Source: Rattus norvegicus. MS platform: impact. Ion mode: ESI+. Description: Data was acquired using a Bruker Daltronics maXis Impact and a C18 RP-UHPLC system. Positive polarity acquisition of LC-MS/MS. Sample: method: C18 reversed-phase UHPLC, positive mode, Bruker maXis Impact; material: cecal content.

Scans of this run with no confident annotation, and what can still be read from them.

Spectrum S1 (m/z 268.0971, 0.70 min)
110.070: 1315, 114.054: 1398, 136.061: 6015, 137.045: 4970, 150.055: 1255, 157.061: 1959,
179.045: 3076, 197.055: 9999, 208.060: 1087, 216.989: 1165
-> Best ion formula, uncertain: C16H14NO3+. This spectrum alone may not be enough to confirm it. Much of the strong signal is not assigned to this ion.

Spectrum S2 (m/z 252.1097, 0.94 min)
117.055: 739, 134.063: 504, 136.061: 4514 C5H6N5+ (C5H8O3 lost), 137.045: 9999 C5H5N4O+ (C5H9NO2 lost), 138.047: 537, 148.063: 461,
149.070: 1017 C8H9N2O+ (C2H5N3O2 lost), 162.076: 1106 C7H8N5+ (C3H6O3 lost), 163.050: 584 C8H7N2O2+ (C2H7N3O lost), 234.948: 485
-> Best ion formula, uncertain: C10H14N5O3+. This scan alone may not settle the call. Confidence 0.54.
Candidates for C10H13N5O3 [M+H]+, with the chance of each: cordycepin, Nc1ncnc2c1ncn2C1OC(CO)CC1O: 0.13; Deoxyadenosine, Nc1ncnc2c1ncn2C1CC(O)C(CO)O1: 0.03; not listed: 0.84

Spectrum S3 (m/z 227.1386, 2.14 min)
69.032: 642, 97.028: 7948 C5H5O2+ (C6H14N2O lost), 98.032: 719, 114.053: 3112 C5H8NO2+ (C6H11NO lost), 126.058: 537, 129.065: 1688 C5H9N2O2+ (C6H10O lost),
157.062: 9999
-> Likely formula C11H18N2O3 ([M+H]+, ion C11H19N2O3+). Class: Azolidines. Confidence 1.00.
Candidates for C11H18N2O3 [M+H]+, with the chance of each: pentobarbital, CCCC(C)C1(CC)C(=O)NC(=O)NC1=O: 0.30; 5-ethyl-5-pentan-3-yl-1,3-diazinane-2,4,6-trione, CCC(CC)C1(CC)C(=O)NC(=O)NC1=O: 0.06; Amobarbital, CCC1(CCC(C)C)C(=O)N=C(O)NC1=O: 0.06; 5-ethyl-1-pentan-2-yl-1,3-diazinane-2,4,6-trione, CCCC(C)N1C(=O)NC(=O)C(CC)C1=O: 0.05; not listed: 0.53

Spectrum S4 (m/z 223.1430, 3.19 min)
84.084: 1138, 95.060: 663 C5H7N2+ (C7H12O2 lost), 101.059: 1104 C5H9O2+ (C7H10N2 lost), 120.081: 937 C8H10N+ (C4H9NO2 lost), 123.091: 2156 C7H11N2+ (C5H8O2 lost), 125.070: 1767 C6H9N2O+ (C6H10O lost),
126.054: 9999 C6H8NO2+ (C6H11N lost), 134.063: 723, 166.091: 676, 223.143: 1512 C12H19N2O2+ (precursor)
-> Best ion formula, uncertain: C12H19N2O2+. This spectrum alone may not be enough to confirm it. Confidence 0.68.

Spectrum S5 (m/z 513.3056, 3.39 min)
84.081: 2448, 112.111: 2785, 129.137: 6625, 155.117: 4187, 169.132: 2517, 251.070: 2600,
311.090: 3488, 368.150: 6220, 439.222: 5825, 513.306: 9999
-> By mass alone: 129.137 C7H17N2+, 112.111 C7H14N+, 84.081 C5H10N+. Commonly read as 84.081 (lysine or pipecolate immonium), though other structures fit.

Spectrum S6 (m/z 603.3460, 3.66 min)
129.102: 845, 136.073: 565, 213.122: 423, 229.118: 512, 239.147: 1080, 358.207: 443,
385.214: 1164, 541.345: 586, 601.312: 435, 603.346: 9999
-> Not annotated.

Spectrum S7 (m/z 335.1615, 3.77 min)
84.080: 1658 C5H10N+, 110.070: 1800, 120.080: 2445 C8H10N+, 123.043: 1972 C7H7O2+, 129.101: 2341 C6H13N2O+, 135.056: 2179 C7H7N2O+,
235.107: 7485 C12H15N2O3+ (C5H8O2 lost), 263.137: 2193 C14H19N2O3+ (C3H4O2 lost), 289.200: 1520, 335.160: 9999 C17H23N2O5+ (precursor)
-> Best ion formula, uncertain: C17H23N2O5+. This scan alone may not settle the call. Confidence 0.73.

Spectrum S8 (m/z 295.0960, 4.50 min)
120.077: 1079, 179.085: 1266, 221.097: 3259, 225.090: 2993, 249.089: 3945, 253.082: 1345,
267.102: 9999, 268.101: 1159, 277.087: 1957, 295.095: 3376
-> The ion is C18H15O4+. This ion alone may not settle the call.

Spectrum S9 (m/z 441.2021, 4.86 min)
107.086: 597 C8H11+, 145.028: 3845 C9H5O2+, 149.056: 729 C4H9N2O4+, 177.054: 9999 C10H9O3+ feruloyl acylium, 178.056: 1086, 180.099: 655,
183.115: 538 C14H15+, 265.153: 1257 C14H21N2O3+ from *NCCCCNC(=O)C=Cc1ccc(O)c(OC)c1, 439.233: 690, 439.269: 641
-> Likely Diferuloyl putrescine, COc1cc(C=CC(=O)NCCCCNC(=O)C=Cc2ccc(O)c(OC)c2)ccc1O (C24H28N2O6, [M+H]+). Confidence 0.80.
Candidates for C24H28N2O6 [M+H]+, with the chance of each: Diferuloyl putrescine, COc1cc(C=CC(=O)NCCCCNC(=O)C=Cc2ccc(O)c(OC)c2)ccc1O: 0.80; not listed: 0.20

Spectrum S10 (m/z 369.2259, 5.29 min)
133.101: 4360 C10H13+, 145.100: 3952 C11H13+, 147.115: 3794 C11H15+, 157.100: 4621 C12H13+, 159.116: 5742 C12H15+, 161.131: 3147 C12H17+,
211.147: 3408 C16H19+ (C2H15NaO6 lost), 353.247: 6567, 355.263: 6782, 369.225: 9999 C18H34NaO6+ (precursor)
-> Likely formula C18H34O6 ([M+Na]+, ion C18H34NaO6+). This ion alone may not settle the call. Confidence 0.82.

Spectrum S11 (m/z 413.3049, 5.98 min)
121.101: 2837 C9H13+, 133.100: 3523 C10H13+, 135.116: 3640 C10H15+, 147.116: 5424 C11H15+, 149.132: 3264 C11H17+, 161.132: 5590 C12H17+,
175.146: 3025 C13H19+, 215.179: 2929 C16H23+ (C11H18O3 lost), 339.268: 3076 C24H35O+ (C3H6O2 lost), 357.278: 9999 C24H37O2+ (C3H4O lost)
-> Best ion formula, uncertain: C27H41O3+. Confidence 0.79.

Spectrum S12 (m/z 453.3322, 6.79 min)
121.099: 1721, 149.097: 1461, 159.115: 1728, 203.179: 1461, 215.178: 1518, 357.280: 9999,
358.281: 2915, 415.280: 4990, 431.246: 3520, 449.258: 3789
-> By mass alone: 159.115 C12H15+.

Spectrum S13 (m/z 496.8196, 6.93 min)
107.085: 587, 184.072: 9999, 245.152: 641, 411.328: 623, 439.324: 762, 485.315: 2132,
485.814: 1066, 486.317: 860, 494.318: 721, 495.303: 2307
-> By mass alone: 107.085 C8H11+.

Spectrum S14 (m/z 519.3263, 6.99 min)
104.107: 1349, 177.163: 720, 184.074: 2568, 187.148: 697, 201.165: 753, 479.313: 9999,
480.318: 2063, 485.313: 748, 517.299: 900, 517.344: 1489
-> By mass alone: 104.107 C5H14NO+.

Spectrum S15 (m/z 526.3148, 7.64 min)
88.039: 644 C3H6NO2+, 104.107: 2259 C5H14NO+, 155.010: 1036 C3H8O5P+, 184.073: 9999 C5H15NO4P+, 185.077: 606, 341.305: 6103 C21H41O3+ (C3H8NO6P lost),
342.307: 1368, 354.300: 701 C21H40NO3+ (C3H9O6P lost), 506.361: 568, 524.371: 2435
-> A weak lead: LPS 18:0, C24H48NO9P, [M+H]+. Confidence 0.58.

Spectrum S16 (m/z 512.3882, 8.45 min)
135.114: 667, 142.026: 9999 C2H9NO4P+, 147.115: 707, 149.133: 429, 161.131: 1251 C12H17+, 175.147: 418 C13H19+,
243.208: 364, 369.351: 1806 C27H45+ (C2H10NO4P lost), 454.258: 368, 463.327: 440
-> Likely formula C29H54NO4P ([M+H]+, ion C29H55NO4P+). Confidence 0.81.
Candidates for C29H54NO4P [M+H]+, with the chance of each: CC(C)CCCC(C)C1CCC2C3CCC4CC(OP(=O)(O)OCCN)CCC4(C)C3CCC12C (in silico): 0.16; not listed: 0.84

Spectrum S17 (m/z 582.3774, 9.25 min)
98.984: 663 H4O4P+, 155.012: 789, 173.019: 936, 184.073: 768 C5H15NO4P+, 397.367: 9999 C25H49O3+ (C3H8NO6P lost), 398.370: 2451,
410.359: 1103 C25H48NO3+ (C3H9O6P lost), 477.332: 733 C25H50O6P+ (C3H7NO3 lost), 484.421: 789, 582.373: 635 C28H57NO9P+ (precursor)
-> A weak lead: LPS 22:0, C28H56NO9P, [M+H]+. Confidence 0.67.

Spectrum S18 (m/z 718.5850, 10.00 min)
266.286: 1117, 284.295: 3857 C18H38NO+, 285.299: 1071, 300.298: 1083, 520.509: 2905 C34H66NO2+ (C6H14O7 lost), 521.509: 1277 C38H65+ (C2H15NO9 lost),
538.519: 9999 C34H68NO3+ (C6H12O6 lost), 539.524: 4580, 556.527: 6547 C34H70NO4+ (C6H10O5 lost), 557.535: 2187
-> Likely the lipid HexCer 34:0;O3 (C40H79NO9, [M+H]+). Confidence 0.75.

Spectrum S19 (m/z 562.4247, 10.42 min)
294.111: 984 C18H16NO3+, 295.119: 1280 C18H17NO3+•, 308.126: 2680 C19H18NO3+, 364.187: 787 C23H26NO3+ (C14H30 lost), 406.242: 1036, 429.333: 1208 C28H45O3+ (C9H11N lost),
559.386: 1043, 559.517: 1550, 560.524: 1019, 562.427: 9999 C37H56NO3+ (precursor)
-> Best ion formula, uncertain: C37H56NO3+. Confidence 0.52.
Candidates for C37H55NO3 [M+H]+, with the chance of each: COc1cc(C=C2Cc3ccc(N(CCC(C)CCCC(C)C)CCC(C)CCCC(C)C)cc3C2=O)ccc1O: 0.15; not listed: 0.85

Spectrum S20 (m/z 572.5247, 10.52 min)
252.267: 1052 C17H34N+, 264.269: 4043 C18H34N+, 265.257: 1883, 272.256: 977 C16H34NO2+, 282.278: 9999 C18H36NO+, 283.282: 2055,
300.290: 4553 C18H38NO2+, 536.505: 2228, 554.514: 6220 C34H68NO4+ (H2O lost), 555.516: 2375
-> A weak lead: Cer 34:0;O4, C34H69NO5, [M+H]+. Confidence 0.55.

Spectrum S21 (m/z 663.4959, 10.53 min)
421.272: 1105, 429.330: 797, 576.459: 1156, 594.506: 2295 C36H68NO5+ (NNaO2 lost), 595.518: 701, 616.487: 438,
661.433: 735, 663.489: 9999 C36H68N2NaO7+ (precursor)
-> [M+Na]+ of C36H68N2O7; a weak lead is Topostin D (D640), CCCCCCCCCCCCCC(CC(=O)NCC(=O)NC(CO)C(=O)O)OC(=O)CCCCCCCCCCCC(C)C or something close to it. Confidence 0.52.
Candidates for C36H68N2O7 [M+Na]+, with the chance of each: CC(C)CCCCCCCCCCCC(=O)OC(CCCCCCCCCCC(C)C)CC(=O)NCC(=O)NC(CO)C(=O)O: 0.30; Topostin D (D640), CCCCCCCCCCCCCC(CC(=O)NCC(=O)NC(CO)C(=O)O)OC(=O)CCCCCCCCCCCC(C)C: 0.16; NAGlySer 15:0/16:0, CCCCCCCCCCCCCCC(=O)OC(CCCCCCCC)CCCCCCC(=O)NCC(=O)NC(CO)C(=O)O: 0.08; CC(C)CCCCCCCCCCCC(CC(=O)NCC(=O)NC(CO)C(=O)O)OC(=O)CCCCCCCCCCC(C)C (in silico): 0.03; not listed: 0.43

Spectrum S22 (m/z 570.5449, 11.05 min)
266.282: 3530 C18H36N+, 268.267: 1390, 284.293: 8178 C18H38NO+, 285.298: 1814, 298.309: 1723 C19H40NO+, 534.526: 4204 C35H68NO2+ (2 H2O lost),
535.529: 2457, 552.536: 9999 C35H70NO3+ (H2O lost), 553.540: 4633, 570.547: 1367 C35H72NO4+ (precursor)
-> A weak lead: Cer 35:0;O3, C35H71NO4, [M+H]+. Confidence 0.51.

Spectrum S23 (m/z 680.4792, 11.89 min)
439.206: 2470, 495.268: 9999, 496.273: 2237, 551.330: 9101, 552.334: 4204, 607.392: 9189 C38H56O4P+ (C4H11N lost),
608.396: 3220, 663.453: 6122 C42H64O4P+ (NH3 lost), 664.456: 3552 C42H65O4P+•, 677.407: 1799
-> Best ion formula, uncertain: C42H67NO4P+. Confidence 0.86.

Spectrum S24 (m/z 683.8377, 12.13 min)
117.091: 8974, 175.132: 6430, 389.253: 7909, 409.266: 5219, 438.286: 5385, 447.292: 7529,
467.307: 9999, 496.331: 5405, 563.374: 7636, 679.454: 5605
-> By mass alone: 117.091 C6H13O2+.

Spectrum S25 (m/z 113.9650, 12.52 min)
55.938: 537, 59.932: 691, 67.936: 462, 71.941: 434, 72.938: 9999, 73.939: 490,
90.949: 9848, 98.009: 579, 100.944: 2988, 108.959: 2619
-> Likely inorganic or metal-containing ion. Confidence 0.80.
